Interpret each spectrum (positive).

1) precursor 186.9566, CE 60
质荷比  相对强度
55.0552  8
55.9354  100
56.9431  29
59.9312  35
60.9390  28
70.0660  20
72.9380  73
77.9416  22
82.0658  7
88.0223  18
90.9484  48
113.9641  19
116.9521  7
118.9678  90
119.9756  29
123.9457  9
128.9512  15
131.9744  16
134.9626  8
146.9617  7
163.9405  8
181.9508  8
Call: Reads as inorganic or metal-containing ion. Estimated probability 0.80. The spectrum may be mixed. Eluted at 120 s.

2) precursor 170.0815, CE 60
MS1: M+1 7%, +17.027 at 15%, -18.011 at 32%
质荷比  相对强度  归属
55.0552  7  C4H7+
55.9353  57
56.0504  13  C3H6N+
68.0504  8  C4H6N+
69.0344  6  C4H5O+
70.0659  7  C4H8N+
79.0550  12  C6H7+ (loss of C2H5NO3)
81.0580  6
82.0660  6  C5H8N+ (loss of C3H4O3)
84.0452  13  C4H6NO+ (loss of C4H6O2)
84.0815  6  C5H10N+ (loss of C3H2O3)
95.0499  8  C6H7O+ (loss of C2H5NO2)
96.0813  17  C6H10N+ (loss of C2H2O3)
106.0657  7  C7H8N+ (loss of CH2O2 + H2O)
110.0604  9  C6H8NO+ (loss of C2H4O2)
124.0761  16  C7H10NO+ (loss of CH2O2)
126.0554  6  C6H8NO2+ (loss of C2H4O)
128.9511  33
134.0603  100  C8H8NO+ (loss of 2 H2O)
146.9616  25
152.0709  63  C8H10NO2+ (loss of H2O)
170.0814  30  C8H12NO3+ (precursor)
Call: Likely pyridoxine, Cc1ncc(CO)c(CO)c1O (C8H11NO3, [M+H]+). Likely class: Pyridines and derivatives. Estimated probability 0.83. Eluted at 155 s.
Chance of each structure for C8H11NO3 [M+H]+: 0.83 pyridoxine, Cc1ncc(CO)c(CO)c1O; 0.17 none of these

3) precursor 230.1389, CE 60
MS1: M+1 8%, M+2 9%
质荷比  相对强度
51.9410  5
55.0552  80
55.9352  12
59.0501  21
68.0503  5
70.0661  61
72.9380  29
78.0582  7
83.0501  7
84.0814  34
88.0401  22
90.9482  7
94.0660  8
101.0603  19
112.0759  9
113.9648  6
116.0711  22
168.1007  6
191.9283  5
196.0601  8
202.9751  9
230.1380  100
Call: Neutral losses: C6H10O4 to 84.0814. Fragments with one fitting formula: 116.0711 C5H10NO2+, 112.0759 C6H10NO+, 101.0603 C5H9O2+, 94.0660 C6H8N+, 88.0401 C3H6NO2+, 84.0814 C5H10N+, 83.0501 C5H7O+, 70.0661 C4H8N+, 68.0503 C4H6N+. Often a marker: 84.0814 (lysine or pipecolate immonium), 70.0661 (proline immonium); isomers are possible. Eluted at 141 s.

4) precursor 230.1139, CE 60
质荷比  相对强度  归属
55.0552  24  C4H7+
56.0504  12  C3H6N+
58.0660  6  C3H8N+
67.0551  10  C5H7+
68.0504  9  C4H6N+
69.0343  8  C4H5O+
70.0660  100  C4H8N+
71.0499  17  C4H7O+
72.0452  13  C3H6NO+
72.0816  11  C4H10N+
83.0501  6  C5H7O+
84.0451  6  C4H6NO+
84.0815  28  C5H10N+
86.0607  10  C4H8NO+
87.0448  10  C4H7O2+
95.0497  8  C6H7O+
98.0607  15  C5H8NO+
100.0762  69  C5H10NO+
101.0602  6  C5H9O2+
114.0668  13  C4H8N3O+
184.1087  12  C8H14N3O2+ (loss of CH2O2)
230.1137  64  C9H16N3O4+ (precursor)
Call: Composition C9H16N3O4+; not identified further. This scan alone may not settle the call. Estimated probability 0.91. The spectrum may be mixed. Eluted at 153 s.

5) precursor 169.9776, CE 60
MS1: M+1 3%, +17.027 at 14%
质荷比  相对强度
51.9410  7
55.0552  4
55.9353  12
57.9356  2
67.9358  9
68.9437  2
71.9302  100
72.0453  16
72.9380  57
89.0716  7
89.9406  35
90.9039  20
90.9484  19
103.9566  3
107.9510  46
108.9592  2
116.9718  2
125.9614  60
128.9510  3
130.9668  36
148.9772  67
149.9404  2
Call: Reads as inorganic or metal-containing ion. Estimated probability 0.80. Eluted at 48 s.

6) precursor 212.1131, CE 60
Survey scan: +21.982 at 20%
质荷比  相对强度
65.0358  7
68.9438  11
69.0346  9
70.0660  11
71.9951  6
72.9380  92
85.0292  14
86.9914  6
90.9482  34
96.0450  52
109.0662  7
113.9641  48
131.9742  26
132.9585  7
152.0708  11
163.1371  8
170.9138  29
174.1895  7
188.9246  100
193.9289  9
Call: Fragments with one fitting formula: 70.0660 C4H8N+. Eluted at 123 s.

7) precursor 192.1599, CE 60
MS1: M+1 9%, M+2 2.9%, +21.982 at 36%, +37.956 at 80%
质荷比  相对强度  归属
55.0552  4  C4H7+
56.0504  6  C3H6N+
58.0660  5  C3H8N+ dimethyliminium
60.0817  27  C3H10N+ protonated trimethylamine
68.0503  4  C4H6N+
70.0660  12  C4H8N+
72.0815  3  C4H10N+
79.0551  3  C6H7+
80.0503  3  C5H6N+
81.0455  22
84.0815  11  C5H10N+
86.0608  3  C4H8NO+
89.0604  12  C4H9O2+ from *CCOCCO
93.0454  3
95.0611  6
122.0717  10
124.0874  4
146.0623  3
146.0967  3
147.0922  3
149.0827  3
192.1597  100  C9H22NO3+ (precursor)
Call: Likely 2-[2-(2-hydroxyethoxy)ethoxy]ethyl-trimethylazanium, C[N+](C)(C)CCOCCOCCO (C9H22NO3, [M]+). Estimated probability 0.74. Eluted at 149 s.
Chance of each structure for C9H22NO3 [M]+: 0.74 2-[2-(2-hydroxyethoxy)ethoxy]ethyl-trimethylazanium, C[N+](C)(C)CCOCCOCCO; 0.26 none of these

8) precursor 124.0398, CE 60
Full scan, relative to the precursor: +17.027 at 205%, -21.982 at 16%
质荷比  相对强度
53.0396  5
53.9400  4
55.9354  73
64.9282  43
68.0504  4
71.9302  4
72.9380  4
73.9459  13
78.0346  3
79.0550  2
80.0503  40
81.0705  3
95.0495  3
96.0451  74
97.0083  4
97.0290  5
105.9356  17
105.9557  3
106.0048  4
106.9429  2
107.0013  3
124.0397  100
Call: Composition C6H6NO2+; not identified further. Eluted at 105 s.

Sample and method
Source: Rattus norvegicus
Mass spectrometer: Thermo Q Exactive Orbitrap
Preparation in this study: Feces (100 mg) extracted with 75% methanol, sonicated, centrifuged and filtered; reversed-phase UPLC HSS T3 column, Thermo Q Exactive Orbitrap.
Sample: health: healthy control; treatment: normal saline (control); material: feces; sample source: normal saline; duration: 2 weeks
Title: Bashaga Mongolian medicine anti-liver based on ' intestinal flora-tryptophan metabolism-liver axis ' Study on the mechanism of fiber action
